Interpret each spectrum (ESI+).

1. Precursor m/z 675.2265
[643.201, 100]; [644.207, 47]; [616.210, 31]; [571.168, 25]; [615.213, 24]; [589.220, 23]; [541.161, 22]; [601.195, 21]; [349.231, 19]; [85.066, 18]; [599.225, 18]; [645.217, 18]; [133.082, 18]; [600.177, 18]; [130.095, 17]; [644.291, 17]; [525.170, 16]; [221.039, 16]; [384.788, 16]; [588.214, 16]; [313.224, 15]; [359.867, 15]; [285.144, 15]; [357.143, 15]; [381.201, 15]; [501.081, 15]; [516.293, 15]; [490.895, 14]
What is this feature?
Precursor loses CH2O to 645.217, CH4O to 643.201. Formula: undetermined. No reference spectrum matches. Retention 6.5 min.

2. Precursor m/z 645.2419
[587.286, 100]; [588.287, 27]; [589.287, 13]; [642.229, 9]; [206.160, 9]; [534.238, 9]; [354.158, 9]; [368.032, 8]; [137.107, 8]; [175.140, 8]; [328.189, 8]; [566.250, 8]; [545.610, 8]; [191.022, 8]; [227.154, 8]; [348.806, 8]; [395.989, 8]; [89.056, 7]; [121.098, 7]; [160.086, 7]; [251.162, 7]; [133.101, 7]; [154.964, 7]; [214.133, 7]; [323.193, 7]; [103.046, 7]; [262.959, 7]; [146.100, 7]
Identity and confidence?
By mass alone: 137.107 C8H13N2+, 133.101 C10H13+. Formula: undetermined. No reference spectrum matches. Retention 6.7 min.

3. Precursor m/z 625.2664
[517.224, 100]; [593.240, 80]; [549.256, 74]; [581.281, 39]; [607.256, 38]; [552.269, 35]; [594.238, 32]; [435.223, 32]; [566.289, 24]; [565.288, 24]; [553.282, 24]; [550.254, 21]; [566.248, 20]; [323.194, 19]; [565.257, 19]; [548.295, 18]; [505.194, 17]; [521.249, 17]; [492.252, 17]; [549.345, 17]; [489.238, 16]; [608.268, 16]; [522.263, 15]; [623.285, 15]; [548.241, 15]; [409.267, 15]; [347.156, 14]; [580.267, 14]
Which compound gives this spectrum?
Precursor loses H2O to 607.256, CH4O to 593.240. Formula: undetermined. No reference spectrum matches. Retention 7.5 min.

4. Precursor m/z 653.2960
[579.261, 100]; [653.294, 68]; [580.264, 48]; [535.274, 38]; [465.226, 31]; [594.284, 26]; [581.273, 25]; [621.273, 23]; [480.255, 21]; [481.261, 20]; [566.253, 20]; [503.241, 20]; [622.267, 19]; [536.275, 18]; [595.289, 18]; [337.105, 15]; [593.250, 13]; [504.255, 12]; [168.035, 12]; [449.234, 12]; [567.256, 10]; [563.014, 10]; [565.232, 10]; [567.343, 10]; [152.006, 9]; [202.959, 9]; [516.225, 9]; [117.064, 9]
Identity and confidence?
Tentative composition C37H41N4O7+. (p = 0.59). Retention 7.6 min.
Structure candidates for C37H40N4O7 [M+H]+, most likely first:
- 19% C=Cc1c2[nH]c(c1C)C=C1N=C(C(=C(O)C(=O)OC)C3=NC(=CC4=NC(=C2)C(C)=C4CC)C(C)=C3C(=O)OC)C(CCC(=O)OC)C1C
- 81% none of these
Peaks:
- 653.294: C37H41N4O7+ precursor
- 621.273: C36H37N4O6+ loss of CH4O
- 595.289: C35H39N4O5+ loss of C2H2O2
- 593.250: C35H35N3O6+•
- 579.261: C34H35N4O5+ loss of C3H6O2
- 566.253: C35H36NO6+ loss of C2H5N3O
- 565.232: C34H33N2O6+ loss of C3H8N2O
- 535.274: C35H37NO4+•
- 504.255: C34H34NO3+
- 503.241: C31H35O6+
- 337.105: C18H15N3O4+•

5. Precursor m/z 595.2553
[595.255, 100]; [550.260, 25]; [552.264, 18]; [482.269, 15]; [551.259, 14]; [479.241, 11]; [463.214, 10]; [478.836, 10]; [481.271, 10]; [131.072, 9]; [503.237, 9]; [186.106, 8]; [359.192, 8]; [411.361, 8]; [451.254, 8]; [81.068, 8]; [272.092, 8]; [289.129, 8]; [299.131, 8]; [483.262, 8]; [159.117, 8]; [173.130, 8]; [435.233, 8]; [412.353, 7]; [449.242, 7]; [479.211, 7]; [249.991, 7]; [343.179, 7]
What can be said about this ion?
Precursor loses C5H8O4 to 463.214. By mass alone: 159.117 C12H15+. Formula: undetermined. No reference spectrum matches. Retention 7.6 min.

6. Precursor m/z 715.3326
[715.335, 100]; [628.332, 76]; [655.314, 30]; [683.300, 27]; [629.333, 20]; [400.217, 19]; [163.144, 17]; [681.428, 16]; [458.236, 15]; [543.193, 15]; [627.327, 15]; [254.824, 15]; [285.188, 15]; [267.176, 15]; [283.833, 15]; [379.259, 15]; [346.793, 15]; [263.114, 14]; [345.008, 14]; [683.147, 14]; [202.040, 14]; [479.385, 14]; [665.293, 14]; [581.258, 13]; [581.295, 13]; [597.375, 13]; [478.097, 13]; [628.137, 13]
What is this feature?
Precursor loses C2H4O2 to 655.314. By mass alone: 163.144 C7H19N2O2+. Formula: undetermined. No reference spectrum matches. Retention 8.1 min.

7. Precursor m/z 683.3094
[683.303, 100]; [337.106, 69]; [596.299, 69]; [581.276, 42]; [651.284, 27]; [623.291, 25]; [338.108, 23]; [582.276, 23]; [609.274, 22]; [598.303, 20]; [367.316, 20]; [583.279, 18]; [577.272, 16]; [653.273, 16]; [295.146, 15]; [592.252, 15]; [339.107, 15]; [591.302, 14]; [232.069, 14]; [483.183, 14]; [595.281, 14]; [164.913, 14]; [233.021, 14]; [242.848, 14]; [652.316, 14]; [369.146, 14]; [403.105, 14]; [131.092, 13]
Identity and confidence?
Precursor loses CH4O to 651.284, C2H4O2 to 623.291. Formula: undetermined. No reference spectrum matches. Retention 8.8 min.

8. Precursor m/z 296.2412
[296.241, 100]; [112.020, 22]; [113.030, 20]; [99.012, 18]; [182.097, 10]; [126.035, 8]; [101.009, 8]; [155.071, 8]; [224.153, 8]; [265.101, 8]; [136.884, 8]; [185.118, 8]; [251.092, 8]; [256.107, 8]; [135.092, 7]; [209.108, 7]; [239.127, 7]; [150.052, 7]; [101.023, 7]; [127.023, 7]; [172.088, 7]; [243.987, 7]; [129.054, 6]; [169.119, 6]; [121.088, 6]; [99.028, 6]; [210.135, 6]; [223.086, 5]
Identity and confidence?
Formula: undetermined. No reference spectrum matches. Retention 9.4 min.

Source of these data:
Source given for the study: Porites
Instrument: maXis
This injection: method: maXis QTOF
Study: Coral Interface Metabolomics
Tags: Coral
